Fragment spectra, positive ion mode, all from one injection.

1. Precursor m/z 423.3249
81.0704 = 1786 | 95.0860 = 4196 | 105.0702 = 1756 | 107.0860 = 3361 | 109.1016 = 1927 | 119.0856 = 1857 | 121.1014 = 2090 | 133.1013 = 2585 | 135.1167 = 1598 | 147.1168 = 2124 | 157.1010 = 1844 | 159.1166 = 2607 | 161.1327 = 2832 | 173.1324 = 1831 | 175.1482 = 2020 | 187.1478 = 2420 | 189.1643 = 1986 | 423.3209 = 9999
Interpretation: Low-mass fragments fit 173.1324 C13H17+, 161.1327 C12H17+, 159.1166 C12H15+, 157.1010 C12H13+, 147.1168 C11H15+, 135.1167 C10H15+, 133.1013 C10H13+, 121.1014 C9H13+, 119.0856 C9H11+, 109.1016 C8H13+, 107.0860 C8H11+, 105.0702 C8H9+, 95.0860 C7H11+, 81.0704 C6H9+. tR 314 s.

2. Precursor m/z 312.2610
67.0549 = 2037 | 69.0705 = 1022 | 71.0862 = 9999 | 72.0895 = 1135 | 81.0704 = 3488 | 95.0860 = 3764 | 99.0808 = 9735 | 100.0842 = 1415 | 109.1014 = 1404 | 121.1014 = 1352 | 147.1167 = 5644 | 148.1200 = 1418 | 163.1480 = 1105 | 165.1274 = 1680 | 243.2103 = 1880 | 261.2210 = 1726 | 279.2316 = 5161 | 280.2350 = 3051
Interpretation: Tentative composition C19H35O3+. What was isolated is the M+1 isotope of that ion. (p = 0.56). tR 465 s.

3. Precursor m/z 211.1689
67.0547 = 1004 "C5H7+ (loss of C8H16O2)" | 69.0706 = 1637 "C5H9+ (loss of C8H14O2)" | 79.0547 = 1041 "C6H7+ (loss of C7H16O2)" | 81.0706 = 4780 "C6H9+ (loss of C7H14O2)" | 83.0860 = 1473 "C6H11+ (loss of C7H12O2)" | 93.0703 = 943 "C7H9+ (loss of C6H14O2)" | 95.0860 = 5839 "C7H11+ (loss of C6H12O2)" | 97.0653 = 1312 "C6H9O+ (loss of C7H14O)" | 97.1016 = 832 "C7H13+ (loss of C6H10O2)" | 105.0702 = 1959 "C8H9+ (loss of C5H14O2)" | 119.0858 = 1789 | 121.1011 = 1168 "C9H13+ (loss of C4H10O2)" | 133.1015 = 2668 "C10H13+ (loss of C3H10O2)" | 135.1170 = 1971 "C10H15+ (loss of C3H8O2)" | 137.1323 = 2107 "C10H17+ (loss of C3H6O2)" | 161.1326 = 9999 "C12H17+ (loss of CH6O2)" | 179.1430 = 7363 "C12H19O+ (loss of CH4O)" | 211.1705 = 898 "C13H23O2+ precursor"
Interpretation: A weak lead: FA 12:2 methyl ester, C13H22O2, [M+H]+. (p = 0.53). tR 450 s.

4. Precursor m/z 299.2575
55.0550 = 1909 "C4H7+" | 57.0707 = 9999 "C4H9+" | 67.0549 = 3759 "C5H7+" | 69.0706 = 5507 "C5H9+" | 71.0862 = 9804 "C5H11+" | 81.0705 = 9223 "C6H9+" | 83.0861 = 5971 "C6H11+" | 95.0860 = 5161 "C7H11+" | 97.1016 = 6576 "C7H13+" | 107.0859 = 2854 "C8H11+ (loss of C10H24O3)" | 109.1014 = 3083 "C8H13+ (loss of C10H22O3)" | 111.1172 = 2927 "C8H15+ (loss of C10H20O3)" | 123.1172 = 4880 "C9H15+ (loss of C9H20O3)" | 133.1016 = 2090 "C10H13+ (loss of C8H22O3)" | 141.1274 = 8061 "C9H17O+ (loss of C9H18O2)" | 245.2269 = 2724 "C18H29+ (loss of 3 H2O)" | 253.2530 = 1753 "C17H33O+ (loss of CH2O2)" | 299.2575 = 2436 "C18H35O3+ precursor"
Interpretation: C18H35O3+; most likely C18H34O3 as [M+H]+. No structure assigned. Likely class: Fatty Acyls. (p = 0.83). tR 487 s.
Structure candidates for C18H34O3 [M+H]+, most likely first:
- 0.30 9-Oxooctadecanoic acid, CCCCCCCCCC(=O)CCCCCCCC(=O)O
- 0.05 10-Oxooctadecanoic acid, CCCCCCCCC(=O)CCCCCCCCC(=O)O
- 0.04 FA 18:1+1O, CCCCCCCCC1OC1CCCCCCCC(=O)O
- 0.61 something else

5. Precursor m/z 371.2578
81.0706 = 1119 "C6H9+" | 95.0860 = 909 "C7H11+" | 105.0702 = 1089 "C8H9+" | 109.1015 = 918 "C8H13+" | 133.1017 = 926 "C10H13+" | 145.1015 = 1841 "C11H13+" | 147.1167 = 5068 "C11H15+" | 173.1323 = 967 "C13H17+ (loss of C11H18O3)" | 197.1329 = 887 "C15H17+ (loss of C9H18O3)" | 199.1485 = 1289 "C15H19+ (loss of C9H16O3)" | 211.1485 = 1028 "C16H19+ (loss of C8H16O3)" | 268.2635 = 9999 | 307.2418 = 1643 "C23H31+ (loss of CH2O2 + H2O)" | 325.2523 = 6762 "C23H33O+ (loss of CH2O2)" | 326.2564 = 1066 | 335.2377 = 2281 "C24H31O+ (loss of 2 H2O)" | 353.2490 = 4282 "C24H33O2+ (loss of H2O)" | 371.2574 = 5024 "C24H35O3+ precursor"
Interpretation: Composition C24H35O3+; not identified further. Likely class: Steroids and steroid derivatives. (p = 1.00). tR 334 s.
Structure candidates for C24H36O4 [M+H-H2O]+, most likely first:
- 0.42 3,12-Diketocholanic acid, CC(CCC(=O)O)C1CCC2C3CCC4CC(=O)CCC4(C)C3CC(=O)C12C
- 0.58 something else

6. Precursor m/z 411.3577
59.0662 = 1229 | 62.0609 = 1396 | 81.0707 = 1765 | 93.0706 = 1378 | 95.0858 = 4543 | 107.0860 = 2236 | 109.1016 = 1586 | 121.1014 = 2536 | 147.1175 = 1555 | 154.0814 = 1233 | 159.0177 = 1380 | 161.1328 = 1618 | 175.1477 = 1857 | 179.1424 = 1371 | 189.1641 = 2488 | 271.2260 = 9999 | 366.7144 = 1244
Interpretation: Low-mass fragments fit 161.1328 C12H17+, 147.1175 C11H15+, 121.1014 C9H13+, 109.1016 C8H13+, 107.0860 C8H11+, 95.0858 C7H11+, 93.0706 C7H9+. tR 312 s.

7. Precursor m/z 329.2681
67.0550 = 2663 "C5H7+" | 69.0705 = 1499 "C5H9+" | 81.0704 = 4438 "C6H9+" | 93.0704 = 1396 "C7H9+" | 95.0861 = 4543 "C7H11+" | 97.1016 = 903 "C7H13+" | 109.1015 = 3357 "C8H13+" | 114.1281 = 1137 | 121.1015 = 1712 "C9H13+" | 123.1172 = 1739 "C9H15+" | 133.1012 = 1127 "C10H13+ (loss of C9H24O4)" | 135.1167 = 2070 "C10H15+ (loss of C9H22O4)" | 147.1169 = 1489 "C11H15+ (loss of C8H22O4)" | 161.1324 = 987 "C12H17+ (loss of C7H20O4)" | 243.2108 = 1280 "C18H27+ (loss of CH10O4)" | 261.2213 = 2489 "C18H29O+ (loss of CH8O3)" | 279.2316 = 9999 "C18H31O2+ (loss of CH6O2)" | 297.2431 = 1242 "C18H33O3+ (loss of CH4O)"
Interpretation: C19H37O4+; most likely C19H36O4 as [M+H]+. No structure assigned. (p = 0.86). tR 304 s.

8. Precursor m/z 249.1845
60.9351 = 493 | 123.0441 = 9999 "C7H7O2+ (loss of C9H18)" | 137.0599 = 792 "C8H9O2+ (loss of C8H16)" | 186.7910 = 746 | 194.0879 = 976 | 249.1858 = 1932 "C16H25O2+ precursor"
Interpretation: C16H25O2+; most likely C16H24O2 as [M+H]+. No structure assigned. (p = 0.77). tR 305 s.
Structure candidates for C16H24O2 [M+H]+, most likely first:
- 0.38 Nonyl benzoate, CCCCCCCCCOC(=O)c1ccccc1
- 0.13 4-dec-9-enylbenzene-1,2-diol, C=CCCCCCCCCc1ccc(O)c(O)c1
- 0.06 4-[(E)-dec-1-enyl]benzene-1,2-diol, CCCCCCCCC=Cc1ccc(O)c(O)c1
- 0.05 7-methyloctyl benzoate, CC(C)CCCCCCOC(=O)c1ccccc1
- 0.38 something else

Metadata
Sample origin: Rattus norvegicus
MS platform: Q Exactive
Treatment: control diet
Method: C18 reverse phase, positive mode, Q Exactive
Extract: methanol-water methanol-water (1:1)
Material: feces
Strain: Sprague Dawley
Latitude and longitude as deposited: 42.06 N, 87.67 W
Time: time point 1
Dataset: ONR Primary - Stool and Plasma
